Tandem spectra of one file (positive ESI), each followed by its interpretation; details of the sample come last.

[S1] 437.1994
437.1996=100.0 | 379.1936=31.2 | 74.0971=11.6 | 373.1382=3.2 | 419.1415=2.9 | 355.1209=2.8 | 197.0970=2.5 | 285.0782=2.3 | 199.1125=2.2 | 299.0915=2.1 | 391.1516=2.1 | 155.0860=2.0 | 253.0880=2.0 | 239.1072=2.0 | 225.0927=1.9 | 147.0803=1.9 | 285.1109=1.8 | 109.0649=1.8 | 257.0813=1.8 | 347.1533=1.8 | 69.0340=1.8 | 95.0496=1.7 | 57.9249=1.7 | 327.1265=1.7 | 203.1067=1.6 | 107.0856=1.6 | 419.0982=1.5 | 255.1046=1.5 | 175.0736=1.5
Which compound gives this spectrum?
Fragments with one fitting formula: 155.0860 C12H11+, 109.0649 C7H9O+, 107.0856 C8H11+, 95.0496 C6H7O+, 74.0971 C4H12N+, 69.0340 C4H5O+. No confident formula. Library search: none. Eluted at 161 s.

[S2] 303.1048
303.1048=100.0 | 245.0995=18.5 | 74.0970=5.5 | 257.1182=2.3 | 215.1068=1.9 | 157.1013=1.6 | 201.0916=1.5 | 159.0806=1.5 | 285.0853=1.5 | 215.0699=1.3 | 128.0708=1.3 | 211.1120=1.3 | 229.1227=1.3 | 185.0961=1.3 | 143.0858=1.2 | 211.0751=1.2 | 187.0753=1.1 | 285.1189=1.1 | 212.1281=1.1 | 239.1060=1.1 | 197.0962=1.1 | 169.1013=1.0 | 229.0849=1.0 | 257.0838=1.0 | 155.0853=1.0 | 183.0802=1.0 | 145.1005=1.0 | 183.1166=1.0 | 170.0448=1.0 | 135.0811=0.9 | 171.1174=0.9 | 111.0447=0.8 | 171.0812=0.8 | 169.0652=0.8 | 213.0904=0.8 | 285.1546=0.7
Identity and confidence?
[M+Na]+ of C11H20O8; best candidate, uncertain: COC(=O)COCCOCCOCCOCC(=O)O. Likely class: Carboxylic acids and derivatives. This ion alone may not settle the call. Confidence 0.52. Eluted at 162 s.

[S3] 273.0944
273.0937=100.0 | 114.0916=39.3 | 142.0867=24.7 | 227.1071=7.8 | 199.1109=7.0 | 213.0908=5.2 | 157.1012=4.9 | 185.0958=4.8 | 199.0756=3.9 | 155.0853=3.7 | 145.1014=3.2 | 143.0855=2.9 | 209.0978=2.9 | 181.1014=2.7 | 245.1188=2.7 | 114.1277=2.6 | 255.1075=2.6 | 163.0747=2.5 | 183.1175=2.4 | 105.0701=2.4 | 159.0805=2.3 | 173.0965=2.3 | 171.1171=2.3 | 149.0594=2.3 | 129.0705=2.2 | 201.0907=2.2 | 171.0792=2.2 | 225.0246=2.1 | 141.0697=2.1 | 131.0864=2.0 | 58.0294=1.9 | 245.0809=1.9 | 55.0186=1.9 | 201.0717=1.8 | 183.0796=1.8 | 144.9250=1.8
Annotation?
Fragments with one fitting formula: 171.1171 C13H15+, 159.0805 C11H11O+, 157.1012 C12H13+, 145.1014 C11H13+, 143.0855 C11H11+, 142.0867 C7H12NO2+, 114.0916 C6H12NO+, 105.0701 C8H9+. No confident formula. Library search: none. Eluted at 161 s.

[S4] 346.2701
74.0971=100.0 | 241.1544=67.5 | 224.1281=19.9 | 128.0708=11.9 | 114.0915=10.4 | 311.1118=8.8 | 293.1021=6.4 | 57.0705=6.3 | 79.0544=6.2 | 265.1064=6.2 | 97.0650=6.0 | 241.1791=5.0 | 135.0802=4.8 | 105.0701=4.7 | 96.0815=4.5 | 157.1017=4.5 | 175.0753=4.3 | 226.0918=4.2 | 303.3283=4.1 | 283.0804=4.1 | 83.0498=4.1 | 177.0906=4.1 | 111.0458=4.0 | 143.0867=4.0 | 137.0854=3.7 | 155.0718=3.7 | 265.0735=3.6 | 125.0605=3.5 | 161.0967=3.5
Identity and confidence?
Fragments with one fitting formula: 128.0708 C6H10NO2+, 114.0915 C6H12NO+, 97.0650 C6H9O+, 79.0544 C6H7+, 74.0971 C4H12N+, 57.0705 C4H9+. No confident formula. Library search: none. Eluted at 159 s.

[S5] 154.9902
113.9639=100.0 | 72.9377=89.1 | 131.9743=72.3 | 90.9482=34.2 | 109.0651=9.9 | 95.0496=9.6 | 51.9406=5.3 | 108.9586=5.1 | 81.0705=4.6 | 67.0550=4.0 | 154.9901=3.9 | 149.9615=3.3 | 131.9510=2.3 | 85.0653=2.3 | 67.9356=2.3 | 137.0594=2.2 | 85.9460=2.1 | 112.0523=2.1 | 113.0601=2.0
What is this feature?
Likely inorganic or metal-containing ion. Confidence 0.80. Eluted at 161 s.

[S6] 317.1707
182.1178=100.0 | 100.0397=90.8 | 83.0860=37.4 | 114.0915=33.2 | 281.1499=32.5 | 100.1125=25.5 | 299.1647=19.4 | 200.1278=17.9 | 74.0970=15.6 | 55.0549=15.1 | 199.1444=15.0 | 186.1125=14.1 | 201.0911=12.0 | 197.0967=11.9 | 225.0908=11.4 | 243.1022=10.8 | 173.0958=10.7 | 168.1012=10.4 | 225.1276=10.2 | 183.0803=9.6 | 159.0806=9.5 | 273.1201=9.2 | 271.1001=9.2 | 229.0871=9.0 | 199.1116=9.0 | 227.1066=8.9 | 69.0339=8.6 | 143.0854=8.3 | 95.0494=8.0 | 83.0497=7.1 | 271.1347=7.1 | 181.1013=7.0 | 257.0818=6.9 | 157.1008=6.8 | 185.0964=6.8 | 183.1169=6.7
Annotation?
Mass differences fit 2 H2O to 281.1499, C8H13NO5 to 114.0915. Peaks explained: 182.1178 C10H16NO2+, 100.0397 C4H6NO2+. [M+H]+ of C14H24N2O6; best candidate, uncertain: O=C(O)CCC(=O)NCCCCCCNC(=O)CCC(=O)O. Likely class: Carboxylic acids and derivatives. Confidence 0.52. Eluted at 162 s.
Ranked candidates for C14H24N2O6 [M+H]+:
  O=C(O)CCC(=O)NCCCCCCNC(=O)CCC(=O)O 0.52
  other 0.48

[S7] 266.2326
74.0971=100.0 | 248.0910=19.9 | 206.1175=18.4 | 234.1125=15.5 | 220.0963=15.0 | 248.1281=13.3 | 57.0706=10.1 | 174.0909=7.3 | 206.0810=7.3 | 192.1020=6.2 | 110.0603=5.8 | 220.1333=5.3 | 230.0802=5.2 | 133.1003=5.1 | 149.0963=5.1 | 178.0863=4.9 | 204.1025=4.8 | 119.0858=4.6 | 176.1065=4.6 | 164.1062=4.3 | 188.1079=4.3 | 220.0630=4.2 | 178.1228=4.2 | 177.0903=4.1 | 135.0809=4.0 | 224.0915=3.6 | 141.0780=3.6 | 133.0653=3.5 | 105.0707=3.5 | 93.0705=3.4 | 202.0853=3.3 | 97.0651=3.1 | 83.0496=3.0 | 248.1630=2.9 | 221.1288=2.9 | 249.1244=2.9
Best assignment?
Best ion formula, uncertain: C13H32NO4+. The call may need more than this one scan. Confidence 0.62. Eluted at 159 s.

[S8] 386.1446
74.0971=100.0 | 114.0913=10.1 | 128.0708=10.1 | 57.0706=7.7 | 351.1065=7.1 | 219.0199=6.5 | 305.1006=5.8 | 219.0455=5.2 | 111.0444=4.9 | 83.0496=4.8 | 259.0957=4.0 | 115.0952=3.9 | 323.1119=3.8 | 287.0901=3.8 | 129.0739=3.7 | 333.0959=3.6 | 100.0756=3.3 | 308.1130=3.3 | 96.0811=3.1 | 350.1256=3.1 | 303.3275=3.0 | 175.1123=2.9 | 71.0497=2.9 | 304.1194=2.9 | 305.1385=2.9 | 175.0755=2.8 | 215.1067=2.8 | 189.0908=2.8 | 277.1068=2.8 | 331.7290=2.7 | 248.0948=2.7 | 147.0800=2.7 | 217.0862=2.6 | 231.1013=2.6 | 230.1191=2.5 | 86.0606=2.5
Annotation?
Main product ions: 111.0444 C6H7O2+, 83.0496 C5H7O+, 57.0706 C4H9+. Best ion formula, uncertain: C17H24NO9+. Confidence 0.82. Eluted at 162 s.

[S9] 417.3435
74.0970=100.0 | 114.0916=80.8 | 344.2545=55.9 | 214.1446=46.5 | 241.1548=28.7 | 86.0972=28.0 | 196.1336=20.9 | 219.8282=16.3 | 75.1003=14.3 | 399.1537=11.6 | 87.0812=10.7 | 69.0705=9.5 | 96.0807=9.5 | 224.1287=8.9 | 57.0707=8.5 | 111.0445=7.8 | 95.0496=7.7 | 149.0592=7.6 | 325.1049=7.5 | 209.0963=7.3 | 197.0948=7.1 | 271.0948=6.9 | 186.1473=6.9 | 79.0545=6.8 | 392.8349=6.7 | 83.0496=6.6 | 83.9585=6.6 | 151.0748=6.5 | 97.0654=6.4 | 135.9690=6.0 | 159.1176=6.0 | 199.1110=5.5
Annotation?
Best ion formula, uncertain: C21H45N4O4+. This ion alone may not settle the call. Confidence 0.76. Eluted at 162 s.

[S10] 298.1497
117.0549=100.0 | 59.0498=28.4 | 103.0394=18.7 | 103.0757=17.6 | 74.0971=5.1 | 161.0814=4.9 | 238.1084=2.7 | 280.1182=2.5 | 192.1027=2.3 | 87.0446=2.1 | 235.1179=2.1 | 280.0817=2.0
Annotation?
[M+NH4]+ of C11H20O8; best candidate, uncertain: COC(=O)COCCOCCOCCOCC(=O)O. Likely class: Carboxylic acids and derivatives. Confidence 0.54. Eluted at 162 s.
Ranked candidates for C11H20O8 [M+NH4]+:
  COC(=O)COCCOCCOCCOCC(=O)O 0.54
  other 0.46

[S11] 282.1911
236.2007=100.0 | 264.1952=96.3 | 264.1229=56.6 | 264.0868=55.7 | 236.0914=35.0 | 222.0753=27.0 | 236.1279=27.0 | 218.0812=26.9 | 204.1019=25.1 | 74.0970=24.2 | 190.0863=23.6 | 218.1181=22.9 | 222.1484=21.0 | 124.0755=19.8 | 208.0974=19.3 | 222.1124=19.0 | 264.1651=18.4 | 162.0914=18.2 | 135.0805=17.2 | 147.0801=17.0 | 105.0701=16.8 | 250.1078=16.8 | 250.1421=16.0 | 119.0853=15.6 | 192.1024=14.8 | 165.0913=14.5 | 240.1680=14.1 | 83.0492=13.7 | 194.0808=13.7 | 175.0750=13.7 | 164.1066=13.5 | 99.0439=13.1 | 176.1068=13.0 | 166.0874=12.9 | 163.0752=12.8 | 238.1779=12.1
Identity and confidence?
Best ion formula, uncertain: C12H28NO6+. The call may need more than this one scan. Eluted at 157 s.

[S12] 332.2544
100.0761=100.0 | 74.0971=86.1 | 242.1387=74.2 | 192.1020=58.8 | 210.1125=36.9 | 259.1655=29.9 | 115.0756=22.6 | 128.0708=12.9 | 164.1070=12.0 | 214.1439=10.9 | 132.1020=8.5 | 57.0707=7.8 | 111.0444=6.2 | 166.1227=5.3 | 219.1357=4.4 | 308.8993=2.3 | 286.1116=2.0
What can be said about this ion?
Fragments with one fitting formula: 166.1227 C10H16NO+, 132.1020 C6H14NO2+, 128.0708 C6H10NO2+, 115.0756 C6H11O2+, 111.0444 C6H7O2+, 100.0761 C5H10NO+, 74.0971 C4H12N+. Tentative formulas, best first: C16H34N3O4+ 0.26. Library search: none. Eluted at 163 s.

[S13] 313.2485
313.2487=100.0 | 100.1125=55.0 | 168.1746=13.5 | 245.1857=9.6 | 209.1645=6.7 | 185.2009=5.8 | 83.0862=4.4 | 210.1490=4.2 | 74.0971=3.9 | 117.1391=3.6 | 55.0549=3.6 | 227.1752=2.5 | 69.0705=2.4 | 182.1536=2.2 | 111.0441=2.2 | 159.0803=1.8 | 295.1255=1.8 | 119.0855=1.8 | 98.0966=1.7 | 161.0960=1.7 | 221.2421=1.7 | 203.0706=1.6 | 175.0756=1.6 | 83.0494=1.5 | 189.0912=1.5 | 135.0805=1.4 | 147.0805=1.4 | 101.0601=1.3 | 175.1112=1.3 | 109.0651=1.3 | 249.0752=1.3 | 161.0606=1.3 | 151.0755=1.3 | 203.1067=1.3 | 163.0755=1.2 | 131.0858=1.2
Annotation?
Mass differences fit C5H8 to 245.1857. Assigned ions: 245.1857 C12H25N2O3+, 209.1645 C12H21N2O+, 185.2009 C11H25N2+, 168.1746 C11H22N+, 100.1125 C6H14N+, 83.0862 C6H11+. Likely formula C17H32N2O3 ([M+H]+, ion C17H33N2O3+). Likely class: Fatty Acyls. Confidence 0.86. Eluted at 159 s.
Ranked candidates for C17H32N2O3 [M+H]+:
  O=C(O)CCCCC(=O)NCCCCCCNC1CCCC1 (in silico) 0.17
  other 0.83

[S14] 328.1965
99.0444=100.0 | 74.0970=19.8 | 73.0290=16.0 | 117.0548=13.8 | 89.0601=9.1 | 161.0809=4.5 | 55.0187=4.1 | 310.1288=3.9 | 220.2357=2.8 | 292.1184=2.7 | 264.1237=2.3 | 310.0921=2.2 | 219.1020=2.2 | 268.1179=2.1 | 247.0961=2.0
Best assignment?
Main product ions: 117.0548 C5H9O3+, 99.0444 C5H7O2+, 89.0601 C4H9O2+, 73.0290 C3H5O2+. [M+NH4]+ of C13H26O8; best candidate, uncertain: O=C(O)CCOCCOCCOCCOCCOCCO. Likely class: Carboxylic acids and derivatives. Confidence 0.53. Eluted at 157 s.
Ranked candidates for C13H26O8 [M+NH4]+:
  O=C(O)CCOCCOCCOCCOCCOCCO 0.53
  other 0.47

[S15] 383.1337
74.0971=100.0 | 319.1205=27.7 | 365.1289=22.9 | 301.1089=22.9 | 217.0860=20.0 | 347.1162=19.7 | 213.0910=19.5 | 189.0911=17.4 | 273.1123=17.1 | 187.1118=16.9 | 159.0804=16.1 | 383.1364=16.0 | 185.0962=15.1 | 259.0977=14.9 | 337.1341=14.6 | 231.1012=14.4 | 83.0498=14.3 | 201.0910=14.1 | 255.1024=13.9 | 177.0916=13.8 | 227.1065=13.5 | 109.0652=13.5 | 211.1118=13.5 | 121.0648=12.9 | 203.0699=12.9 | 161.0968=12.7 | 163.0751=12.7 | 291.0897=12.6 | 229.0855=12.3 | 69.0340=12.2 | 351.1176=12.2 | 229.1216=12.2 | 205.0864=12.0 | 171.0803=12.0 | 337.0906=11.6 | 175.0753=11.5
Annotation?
Mass differences fit C6H12O6 to 203.0699. Likely formula C18H22O9 ([M+H]+, ion C18H23O9+). Confidence 0.92. Eluted at 160 s.

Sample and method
Source given for the study: environmental samples
Mass spectrometer: Q Exactive
Run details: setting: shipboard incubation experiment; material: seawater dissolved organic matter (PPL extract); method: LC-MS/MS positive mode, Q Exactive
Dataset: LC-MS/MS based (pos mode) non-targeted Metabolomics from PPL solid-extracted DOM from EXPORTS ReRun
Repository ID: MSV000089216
